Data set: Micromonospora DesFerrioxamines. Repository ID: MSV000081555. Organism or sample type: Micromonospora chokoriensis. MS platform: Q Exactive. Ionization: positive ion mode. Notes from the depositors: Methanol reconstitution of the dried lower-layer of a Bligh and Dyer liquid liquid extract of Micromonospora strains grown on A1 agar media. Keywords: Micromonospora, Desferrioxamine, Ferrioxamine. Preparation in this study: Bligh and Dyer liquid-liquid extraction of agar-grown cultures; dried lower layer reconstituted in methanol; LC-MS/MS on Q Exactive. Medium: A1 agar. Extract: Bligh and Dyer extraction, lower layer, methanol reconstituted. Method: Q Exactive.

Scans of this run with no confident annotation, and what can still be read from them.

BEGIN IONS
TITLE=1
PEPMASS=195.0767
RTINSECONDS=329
70.0652 6 C4H8N+ (loss of C5H3NO3)
71.9519 7
112.9784 12
113.9637 17
125.0709 24 C6H9N2O+ (loss of C3H2O2)
130.9890 6
149.1073 6
153.0659 5 C7H9N2O2+ (loss of C2H2O)
155.0814 100
165.0883 6
177.1022 9
195.0764 49 precursor
END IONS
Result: Tentative composition C9H11N2O3+. Confidence 0.66.

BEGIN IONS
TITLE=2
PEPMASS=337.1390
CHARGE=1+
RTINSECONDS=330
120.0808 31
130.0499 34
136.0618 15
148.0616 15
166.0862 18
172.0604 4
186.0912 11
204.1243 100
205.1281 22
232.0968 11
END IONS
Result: Ion C16H21N2O6+, likely [M+H]+ of C16H20N2O6; structure open.

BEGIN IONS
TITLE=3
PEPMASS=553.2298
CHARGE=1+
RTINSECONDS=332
70.0652 50 C4H8N+
84.0808 7 C5H10N+
86.0964 24 C5H12N+
110.0713 26 C5H8N3+
120.0810 28 C8H10N+
127.0868 9 C6H11N2O+
129.1023 7 C6H13N2O+
155.0815 16 C7H11N2O2+
166.0864 60 C9H12NO2+
229.1181 44 C10H17N2O4+
229.1550 24 C11H21N2O3+
231.1129 86 C13H15N2O2+
259.1081 9 C14H15N2O3+
272.1238 7 C11H18N3O5+
277.1183 100 C14H17N2O4+
297.1920 9 C14H25N4O3+
310.1145 19
325.1507 7 C14H21N4O5+
END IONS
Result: Tentative composition C28H33N4O8+. Confidence 0.82.

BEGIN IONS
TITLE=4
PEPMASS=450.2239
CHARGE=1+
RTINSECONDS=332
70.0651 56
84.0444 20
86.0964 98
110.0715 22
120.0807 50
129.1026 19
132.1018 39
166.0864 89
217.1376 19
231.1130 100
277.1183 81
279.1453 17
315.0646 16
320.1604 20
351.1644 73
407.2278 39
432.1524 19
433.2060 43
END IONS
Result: Low-mass fragments fit 166.0864 C9H12NO2+, 132.1018 C6H14NO2+, 129.1026 C6H13N2O+, 120.0807 C8H10N+, 110.0715 C5H8N3+, 86.0964 C5H12N+, 84.0444 C4H6NO+, 70.0651 C4H8N+. Possible markers: 120.0807 (phenylalanine immonium), 110.0715 (histidine immonium), 86.0964 (leucine or isoleucine immonium).

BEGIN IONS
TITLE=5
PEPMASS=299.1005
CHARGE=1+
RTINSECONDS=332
84.0808 4 C5H10N+
86.0964 3 C5H12N+
112.0392 3 C5H6NO2+ (loss of C9H10NNaO2)
136.0620 1
142.0629 4 C8H9NNa+ (loss of C6H7NO4)
152.0318 14 C5H7NNaO3+ (loss of C9H9NO)
188.0706 7 C11H10NO2+ (loss of C3H6NNaO2)
193.1058 2
198.1125 1
211.0577 2
239.1394 2
240.1423 1
280.1376 1
281.0518 4
281.1112 2
282.1238 4
282.1703 1
299.0984 100 precursor
END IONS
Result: Tentative composition C14H16N2NaO4+. Confidence 0.59.

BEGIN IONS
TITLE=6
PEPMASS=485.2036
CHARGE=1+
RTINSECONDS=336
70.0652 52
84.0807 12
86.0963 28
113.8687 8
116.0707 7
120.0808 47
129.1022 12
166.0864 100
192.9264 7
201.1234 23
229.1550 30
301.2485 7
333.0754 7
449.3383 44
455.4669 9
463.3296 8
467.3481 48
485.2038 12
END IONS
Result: Low-mass fragments fit 166.0864 C9H12NO2+, 129.1022 C6H13N2O+, 120.0808 C8H10N+, 116.0707 C5H10NO2+, 86.0963 C5H12N+, 84.0807 C5H10N+, 70.0652 C4H8N+. Possible markers: 120.0808 (phenylalanine immonium), 86.0963 (leucine or isoleucine immonium), 70.0652 (proline immonium).

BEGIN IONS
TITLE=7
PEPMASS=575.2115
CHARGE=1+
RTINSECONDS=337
70.0651 11 C4H8N+
84.0808 12 C5H10N+
86.0963 10 C5H12N+
165.1023 5 C9H13N2O+
201.1231 71 C9H17N2O3+
229.1179 9 C10H17N2O4+
257.1494 100 C12H21N2O4+
258.1538 6
263.1386 5 C14H19N2O3+
299.1005 56 C14H16N2NaO4+
319.2336 52
375.2586 4
378.1527 4 C17H25NNaO7+ (loss of C11H7N3O)
379.1584 4 C15H24N4NaO6+ (loss of C13H8O2)
401.2401 13
457.2666 17
END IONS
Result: Tentative composition C28H32N4NaO8+. This ion alone may not settle the call. Confidence 0.74.

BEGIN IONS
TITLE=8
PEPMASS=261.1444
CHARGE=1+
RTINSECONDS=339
70.0652 22 C4H8N+ (loss of C7H13NO5)
84.0444 12 C4H6NO+ (loss of C7H15NO4)
84.0808 21 C5H10N+ (loss of C6H11NO5)
86.0600 16 C4H8NO+ (loss of C7H13NO4)
86.0964 84 C5H12N+ (loss of C6H9NO5)
102.0914 11 C5H12NO+ (loss of C6H9NO4)
107.0491 4 C7H7O+ (loss of C4H14N2O4)
119.1180 6 C5H15N2O+ (loss of C6H6O4)
120.0808 41 C8H10N+ (loss of C3H11NO5)
130.0499 17 C5H8NO3+ (loss of C6H13NO2)
132.1019 100 C6H14NO2+ (loss of C5H7NO3)
136.0757 21 C8H10NO+ (loss of C3H11NO4)
198.1125 21 C10H16NO3+ (loss of CH5NO2)
233.1284 11
243.1339 6 C11H19N2O4+ (loss of H2O)
244.1180 26 C11H18NO5+ (loss of NH3)
261.1445 29 precursor
END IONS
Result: [M+H]+ of C11H20N2O5; a weak lead is gamma-Glutamylleucine, CC(C)CC(NC(=O)CCC(N)C(=O)O)C(=O)O or something close to it. Confidence 0.67.
Ranked candidates for C11H20N2O5 [M+H]+: gamma-Glutamylleucine, CC(C)CC(NC(=O)CCC(N)C(=O)O)C(=O)O (0.34) | gamma-Glu-Ile, CCC(C)C(NC(=O)CCC(N)C(=O)O)C(=O)O (0.19) | 2-[[(4S)-4-amino-4-carboxybutanoyl]amino]hexanoic acid, CCCCC(NC(=O)CCC(N)C(=O)O)C(=O)O (0.06) | none of these (0.41)

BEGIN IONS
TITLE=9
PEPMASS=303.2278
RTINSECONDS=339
84.0798 51 C5H10N+
84.0827 13
86.0954 7 C5H12N+
102.0903 23 C5H12NO+
144.1019 4 C7H14NO2+ (loss of C8H17NO2)
161.1283 45 C7H17N2O2+ (loss of C8H14O2)
243.2067 8 C13H27N2O2+ (loss of C2H4O2)
257.1646 4
261.1234 4
261.2169 82 C13H29N2O3+ (loss of C2H2O)
262.2205 7
285.2169 7 C15H29N2O3+ (loss of H2O)
294.1373 7
295.1288 4
303.2273 100 precursor
END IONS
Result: Ion C15H31N2O4+, likely [M+H]+ of C15H30N2O4; structure open. Confidence 0.83.

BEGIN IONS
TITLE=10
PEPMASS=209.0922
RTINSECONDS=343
70.0651 16 C4H8N+ (loss of C6H5NO3)
84.9595 5
120.0808 88 C8H10N+ phenylalanine immonium
125.0709 7 C6H9N2O+ (loss of C4H4O2)
125.9861 7
153.1385 5
163.0864 9 C9H11N2O+ (loss of CH2O2)
166.0862 49 C9H12NO2+ (loss of HNCO)
167.0813 7 C8H11N2O2+ (loss of C2H2O)
169.0971 16
181.0970 17 C9H13N2O2+ (loss of CO)
181.1332 7
191.0445 4
191.1177 5
209.0920 100 precursor
END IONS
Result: [M+H]+ of C10H12N2O3, probably N-carbamoylphenylalanine, NC(=O)NC(Cc1ccccc1)C(=O)O. Likely class: Carboxylic acids and derivatives. Confidence 0.71.
Ranked candidates for C10H12N2O3 [M+H]+: N-carbamoylphenylalanine, NC(=O)NC(Cc1ccccc1)C(=O)O (0.71) | none of these (0.29)

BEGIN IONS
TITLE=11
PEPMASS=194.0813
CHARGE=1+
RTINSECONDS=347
70.0651 6 C4H8N+ (loss of C6H4O3)
71.9519 7
76.0393 26 C2H6NO2+ (loss of C8H6O)
91.0542 33 C7H7+ (loss of C3H5NO3)
112.9783 11
121.0647 100 C8H9O+ (loss of C2H3NO2)
125.0709 34
130.9890 4
138.0913 25 C8H12NO+ (loss of C2O2)
148.0755 7 C9H10NO+ (loss of CH2O2)
149.1073 7
151.1229 10
153.0657 9
165.0881 4
176.0705 5 C10H10NO2+ (loss of H2O)
177.1021 6
194.0812 74 precursor
END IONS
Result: Ion C10H12NO3+, likely [M+H]+ of C10H11NO3; structure open. Confidence 0.76.

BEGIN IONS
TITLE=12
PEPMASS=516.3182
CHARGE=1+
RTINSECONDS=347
70.0651 5 C4H8N+
72.0808 14 C4H10N+
86.0964 65 C5H12N+
171.1492 57 C9H19N2O+
188.0707 22 C11H10NO2+
199.1441 100 C10H19N2O2+
200.1475 5
205.0972 54 C11H13N2O2+
213.1600 4 C11H21N2O2+
267.2072 6 C15H27N2O2+
312.2280 11 C16H30N3O3+
318.1811 85 C17H24N3O3+ (loss of C10H18N2O2)
319.1840 8
END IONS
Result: Ion C27H42N5O5+, likely [M+H]+ of C27H41N5O5; structure open. Confidence 0.83.
Ranked candidates for C27H41N5O5 [M+H]+: CCC(C)C(NC(=O)C(NC(=O)C(N)C(C)C)C(C)C)C(=O)NC(Cc1c[nH]c2ccccc12)C(=O)O (in silico) (0.08) | CC(C)CC(NC(=O)C(NC(=O)C(N)C(C)C)C(C)C)C(=O)NC(Cc1c[nH]c2ccccc12)C(=O)O (in silico) (0.05) | CCC(C)C(N)C(=O)NC(C(=O)NC(C(=O)NC(Cc1c[nH]c2ccccc12)C(=O)O)C(C)C)C(C)C (in silico) (0.03) | none of these (0.84)

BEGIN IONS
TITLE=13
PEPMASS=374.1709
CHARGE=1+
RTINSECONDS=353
70.0652 83 C4H8N+
84.0444 9 C4H6NO+
84.0808 19 C5H10N+
86.0964 23 C5H12N+
120.0808 76 C8H10N+
130.0653 23 C9H8N+
159.0588 19
166.0863 87 C9H12NO2+
170.0600 24 C11H8NO+
181.0972 69 C9H13N2O2+ (loss of C10H11NO3)
209.0920 60 C10H13N2O3+ (loss of C9H11NO2)
243.0875 9
245.0918 36 C13H13N2O3+ (loss of C6H11NO2)
257.1501 16
261.1269 31 C17H15N3+•
331.1681 100
357.1191 10
374.1708 29 precursor
END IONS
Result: Tentative composition C19H24N3O5+. Confidence 0.59.
Ranked candidates for C19H23N3O5 [M+H]+: O=C1CCC(C(=O)N2CCCC2C(=O)NC(Cc2ccccc2)C(=O)O)N1 (in silico) (0.11) | none of these (0.89)

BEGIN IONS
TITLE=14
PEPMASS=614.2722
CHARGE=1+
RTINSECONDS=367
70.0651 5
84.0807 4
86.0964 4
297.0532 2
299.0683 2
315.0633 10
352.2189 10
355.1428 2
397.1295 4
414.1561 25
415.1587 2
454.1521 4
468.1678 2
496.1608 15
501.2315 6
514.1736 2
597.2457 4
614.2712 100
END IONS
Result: Neutral losses: NH3 to 597.2457. Low-mass fragments fit 86.0964 C5H12N+, 84.0807 C5H10N+, 70.0651 C4H8N+. Possible markers: 86.0964 (leucine or isoleucine immonium), 70.0651 (proline immonium).

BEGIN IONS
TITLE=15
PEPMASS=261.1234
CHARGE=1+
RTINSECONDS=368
70.0651 14 C4H8N+ (loss of C10H9NO3)
84.0444 5 C4H6NO+ (loss of C10H11NO2)
86.0600 11 C4H8NO+ (loss of C10H9NO2)
86.0963 30 C5H12N+ (loss of C9H5NO3)
107.0490 2 C7H7O+ (loss of C7H10N2O2)
120.0807 24 C8H10N+ (loss of C6H7NO3)
123.0552 4 C6H7N2O+ (loss of C8H10O2)
130.0498 6 C5H8NO3+ (loss of C9H9N)
132.1018 33
136.0756 12 C8H10NO+ (loss of C6H7NO2)
155.0813 2 C7H11N2O2+ (loss of C7H6O)
198.1123 7
201.1233 2
215.1178 3 C13H15N2O+ (loss of CH2O2)
233.1282 6 C13H17N2O2+ (loss of CO)
243.1126 9 C14H15N2O2+ (loss of H2O)
244.1176 9
261.1230 100 precursor
END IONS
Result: The ion is C14H17N2O3+. May be an in-source fragment. Confidence 0.99.

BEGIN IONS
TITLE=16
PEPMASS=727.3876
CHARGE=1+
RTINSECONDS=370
201.1232 67 C9H17N2O3+
243.1338 100 C11H19N2O4+
244.1376 5
285.1443 6 C13H21N2O5+
401.2396 8 C18H33N4O6+
443.2502 9 C20H35N4O7+
485.2609 21 C22H37N4O8+
END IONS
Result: Tentative composition C33H55N6O12+. Confidence 0.51.

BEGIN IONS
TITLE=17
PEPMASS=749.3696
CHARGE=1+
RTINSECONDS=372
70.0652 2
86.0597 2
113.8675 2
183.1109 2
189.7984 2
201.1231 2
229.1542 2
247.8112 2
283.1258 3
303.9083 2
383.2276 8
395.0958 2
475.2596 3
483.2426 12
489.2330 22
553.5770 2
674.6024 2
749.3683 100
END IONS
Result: Low-mass fragments fit 86.0597 C4H8NO+, 70.0652 C4H8N+.

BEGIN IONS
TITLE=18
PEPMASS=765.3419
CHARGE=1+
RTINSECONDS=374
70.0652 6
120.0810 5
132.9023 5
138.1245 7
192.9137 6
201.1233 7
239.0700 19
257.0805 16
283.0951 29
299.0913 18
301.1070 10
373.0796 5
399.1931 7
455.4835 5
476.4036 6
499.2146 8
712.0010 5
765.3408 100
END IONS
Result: Low-mass fragments fit 120.0810 C8H10N+, 70.0652 C4H8N+. Possible markers: 120.0810 (phenylalanine immonium), 70.0652 (proline immonium).

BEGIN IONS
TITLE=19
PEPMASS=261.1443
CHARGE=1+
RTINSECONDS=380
70.0652 44 C4H8N+ (loss of C7H13NO5)
84.0444 14 C4H6NO+ (loss of C7H15NO4)
86.0600 28 C4H8NO+ (loss of C7H13NO4)
86.0964 90 C5H12N+ (loss of C6H9NO5)
107.0491 8 C7H7O+ (loss of C4H14N2O4)
120.0807 66 C8H10N+ (loss of C3H11NO5)
130.0499 18 C5H8NO3+ (loss of C6H13NO2)
132.1019 100 C6H14NO2+ (loss of C5H7NO3)
136.0757 41 C8H10NO+ (loss of C3H11NO4)
155.0814 8 C7H11N2O2+ (loss of C4H10O3)
178.9790 10
196.9896 10
198.1124 26 C10H16NO3+ (loss of CH5NO2)
215.1180 8
233.1284 17
243.1126 7
244.1178 31 C11H18NO5+ (loss of NH3)
261.1447 32 precursor
END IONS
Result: [M+H]+ of C11H20N2O5; a weak lead is gamma-Glutamylleucine, CC(C)CC(NC(=O)CCC(N)C(=O)O)C(=O)O or something close to it. Confidence 0.67.
Ranked candidates for C11H20N2O5 [M+H]+: gamma-Glutamylleucine, CC(C)CC(NC(=O)CCC(N)C(=O)O)C(=O)O (0.34) | gamma-Glu-Ile, CCC(C)C(NC(=O)CCC(N)C(=O)O)C(=O)O (0.19) | 2-[[(4S)-4-amino-4-carboxybutanoyl]amino]hexanoic acid, CCCCC(NC(=O)CCC(N)C(=O)O)C(=O)O (0.06) | none of these (0.41)

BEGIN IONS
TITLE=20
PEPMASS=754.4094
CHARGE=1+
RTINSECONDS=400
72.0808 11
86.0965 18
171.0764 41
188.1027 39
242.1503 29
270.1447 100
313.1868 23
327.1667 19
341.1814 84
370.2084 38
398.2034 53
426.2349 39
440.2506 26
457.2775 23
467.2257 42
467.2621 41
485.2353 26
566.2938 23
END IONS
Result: Low-mass fragments fit 171.0764 C7H11N2O3+, 86.0965 C5H12N+, 72.0808 C4H10N+. Possible markers: 86.0965 (leucine or isoleucine immonium).

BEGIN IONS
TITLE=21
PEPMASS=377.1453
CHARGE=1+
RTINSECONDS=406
243.0876 6 C12H11N4O2+ (loss of C5H10O4)
244.0954 17 C12H12N4O2+•
257.1031 100 C13H13N4O2+ (loss of C4H8O4)
258.1071 6
282.0872 10 C15H12N3O3+ (loss of C2H9NO3)
360.1185 26 C17H18N3O6+ (loss of NH3)
377.1455 18 precursor
END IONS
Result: [M+H]+ of C17H20N4O6, probably Riboflavin, Cc1cc2nc3c(=O)[nH]c(=O)nc-3n(CC(O)C(O)C(O)CO)c2cc1C. Confidence 0.80.
Ranked candidates for C17H20N4O6 [M+H]+: Riboflavin, Cc1cc2nc3c(=O)[nH]c(=O)nc-3n(CC(O)C(O)C(O)CO)c2cc1C (0.80) | none of these (0.20)

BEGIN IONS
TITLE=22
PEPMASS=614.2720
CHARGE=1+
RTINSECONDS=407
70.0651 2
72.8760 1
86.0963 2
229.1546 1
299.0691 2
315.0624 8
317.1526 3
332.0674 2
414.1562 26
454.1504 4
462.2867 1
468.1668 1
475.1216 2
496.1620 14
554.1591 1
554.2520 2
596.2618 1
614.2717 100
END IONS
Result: Low-mass fragments fit 86.0963 C5H12N+, 70.0651 C4H8N+.

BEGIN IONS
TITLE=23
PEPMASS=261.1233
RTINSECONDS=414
70.0652 16 C4H8N+ (loss of C10H9NO3)
84.0445 4 C4H6NO+ (loss of C10H11NO2)
86.0600 8 C4H8NO+ (loss of C10H9NO2)
86.0964 27 C5H12N+ (loss of C9H5NO3)
107.0492 3 C7H7O+ (loss of C7H10N2O2)
114.0550 2 C5H8NO2+ (loss of C9H9NO)
120.0808 26 C8H10N+ (loss of C6H7NO3)
130.0500 5 C5H8NO3+ (loss of C9H9N)
132.1019 31
136.0757 14 C8H10NO+ (loss of C6H7NO2)
155.0814 3 C7H11N2O2+ (loss of C7H6O)
198.1125 6
215.1178 2 C13H15N2O+ (loss of CH2O2)
220.0647 3
233.1283 7 C13H17N2O2+ (loss of CO)
243.1340 2
244.1180 7
261.1231 100 precursor
END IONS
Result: The ion is C14H17N2O3+. Confidence 0.99.

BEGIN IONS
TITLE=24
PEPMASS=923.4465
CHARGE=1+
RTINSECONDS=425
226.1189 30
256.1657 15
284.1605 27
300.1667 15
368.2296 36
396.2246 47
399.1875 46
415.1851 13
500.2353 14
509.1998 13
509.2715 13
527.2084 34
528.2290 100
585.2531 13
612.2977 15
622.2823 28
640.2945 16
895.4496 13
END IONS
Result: Neutral losses: CO to 895.4496.

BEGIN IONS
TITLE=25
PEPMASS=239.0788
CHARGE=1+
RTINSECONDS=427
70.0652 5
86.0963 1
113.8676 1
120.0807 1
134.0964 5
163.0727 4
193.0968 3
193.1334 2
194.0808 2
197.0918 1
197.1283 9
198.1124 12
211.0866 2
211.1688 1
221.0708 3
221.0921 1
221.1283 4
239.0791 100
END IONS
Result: Low-mass fragments fit 120.0807 C8H10N+, 86.0963 C5H12N+, 70.0652 C4H8N+. Possible markers: 70.0652 (proline immonium).
